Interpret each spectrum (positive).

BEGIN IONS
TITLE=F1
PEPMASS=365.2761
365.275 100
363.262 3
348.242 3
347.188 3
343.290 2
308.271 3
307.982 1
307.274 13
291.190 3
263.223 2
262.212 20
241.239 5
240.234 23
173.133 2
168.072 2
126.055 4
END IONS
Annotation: The ion is C19H38N2NaO3+. Retention 281 s.

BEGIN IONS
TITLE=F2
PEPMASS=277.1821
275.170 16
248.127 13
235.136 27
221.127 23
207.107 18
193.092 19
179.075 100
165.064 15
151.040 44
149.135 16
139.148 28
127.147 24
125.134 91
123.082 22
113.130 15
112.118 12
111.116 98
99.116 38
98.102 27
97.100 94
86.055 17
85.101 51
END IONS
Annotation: Tentative composition C14H29O3S+. A better scan would help confirm this. Retention 282 s.

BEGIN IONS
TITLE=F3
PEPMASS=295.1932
279.230 23
277.211 23
221.122 21
219.176 20 C12H27OS+ loss of C2H4O3
199.150 18 C12H23S+ loss of C2H8O4
193.089 27 C8H17O3S+ loss of C6H14O
179.072 44 C7H15O3S+ loss of C7H16O
178.170 34
177.166 24
165.062 27
139.146 22
137.133 17 C10H17+ loss of C4H14O4S
127.154 17
125.130 29
119.091 21
112.119 17
111.117 100 C8H15+ loss of C6H16O4S
105.066 17
99.114 27
97.100 62 C7H13+ loss of C7H18O4S
85.100 23 C6H13+
83.086 50 C6H11+
END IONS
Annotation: Tentative composition C14H31O4S+. Retention 282 s.
Structure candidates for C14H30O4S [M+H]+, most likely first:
- sodium-tetradecyl-sulfate, CCCCC(CC)CCC(CC(C)C)OS(=O)(=O)O (24%)
- 3-hydroxytetradecane-4-sulfonic acid, CCCCCCCCCCC(C(O)CC)S(=O)(=O)O (5%)
- 6-hydroxytetradecane-4-sulfonic acid, CCCCCCCCC(O)CC(CCC)S(=O)(=O)O (4%)
- 5-hydroxytetradecane-4-sulfonic acid, CCCCCCCCCC(O)C(CCC)S(=O)(=O)O (4%)
- 6-hydroxytetradecane-2-sulfonic acid, CCCCCCCCC(O)CCCC(C)S(=O)(=O)O (4%)
- other (59%)

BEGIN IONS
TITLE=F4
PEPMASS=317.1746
317.178 51 C14H30NaO4S+ (precursor)
301.156 4
301.132 6
300.167 11
299.165 100 C14H28NaO3S+ loss of H2O
269.133 5
250.222 7
236.142 5
235.132 3
207.105 6 C9H19O3S+ loss of C5H11NaO
191.121 6
179.074 11 C7H15O3S+ loss of C7H15NaO
171.117 4
165.054 8
150.063 8
141.161 8
127.153 5
125.138 17
113.133 7 C8H17+
104.962 7 H2NaO3S+
95.082 6
END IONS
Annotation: Tentative composition C14H30NaO4S+. This ion alone may not settle the call. Retention 282 s.

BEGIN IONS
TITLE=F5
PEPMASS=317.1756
317.173 73 C19H25O4+ (precursor)
315.214 7
300.175 17
299.164 100 C19H23O3+ loss of H2O
297.205 5
278.186 8
256.053 11
235.135 10
222.127 13
221.119 13
199.094 11 C10H15O4+ loss of C9H10
197.072 9
195.207 11
193.091 3
183.064 5 C9H11O4+ loss of C10H14
179.072 16
151.097 8 C6H15O4+ loss of C13H10
149.827 2
105.029 10
85.096 9
83.084 11 C6H11+
END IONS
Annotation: Tentative composition C19H25O4+. A better scan would help confirm this. Retention 283 s.

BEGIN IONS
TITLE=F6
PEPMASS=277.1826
277.184 31 C14H29O3S+ (precursor)
239.128 11
231.135 50
222.121 19
221.124 38
211.099 12
207.101 25
193.086 19
179.075 66
169.054 10
166.056 10
165.058 34 C6H13O3S+ loss of C8H16
149.028 12
139.148 25 C10H19+ loss of C4H10O3S
125.133 74 C9H17+ loss of C5H12O3S
112.124 27
111.116 100 C8H15+ loss of C6H14O3S
109.100 11 C8H13+ loss of C6H16O3S
99.120 28
97.102 78 C7H13+ loss of C7H16O3S
85.102 27
84.090 12
END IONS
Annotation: C14H29O3S+; most likely C14H28O3S as [M+H]+. No structure assigned. A better scan would help confirm this. Retention 285 s.
Structure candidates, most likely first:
- sodium-tetradecyl-sulfate, CCCCC(CC)CCC(CC(C)C)OS(=O)(=O)O as [M+H-H2O]+ (15%)
- 4,4-bis(2-methylpropyl)cyclohexane-1-sulfonic acid, CC(C)CC1(CC(C)C)CCC(S(=O)(=O)O)CC1 as [M+H]+ (5%)
- other (80%)

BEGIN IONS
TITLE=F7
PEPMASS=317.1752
317.174 72 C19H25O4+ (precursor)
315.179 7
301.156 5
300.172 14
299.162 100 C19H23O3+ loss of H2O
299.075 7
297.120 5
291.255 5
277.184 6
273.194 8
235.148 5 C18H19+ loss of CH6O4
235.129 8
221.118 8 C13H17O3+ loss of C6H8O
193.084 6
189.140 6
181.124 6
149.058 9 C9H9O2+ loss of C10H16O2
113.134 6 C8H17+
98.106 6
97.099 10
83.082 7
END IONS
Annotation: Tentative composition C19H25O4+. A better scan would help confirm this. Retention 285 s.

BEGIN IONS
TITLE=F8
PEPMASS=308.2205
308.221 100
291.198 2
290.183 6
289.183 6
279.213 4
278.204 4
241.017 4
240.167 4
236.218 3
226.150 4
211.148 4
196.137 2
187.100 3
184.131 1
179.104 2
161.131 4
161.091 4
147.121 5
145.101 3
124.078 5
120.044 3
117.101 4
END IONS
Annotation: Tentative composition C18H30NO3+. A better scan would help confirm this. Retention 285 s.

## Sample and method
Species: Homo sapiens
MS platform: maXis
Preparation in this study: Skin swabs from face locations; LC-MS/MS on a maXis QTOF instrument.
Treatment: Colgate facial cleanser
Material: facial skin swab
Time: day 14, 4 hours after use
Project: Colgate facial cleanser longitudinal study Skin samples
Keywords: Facial cleanser, skin, temporal
Repository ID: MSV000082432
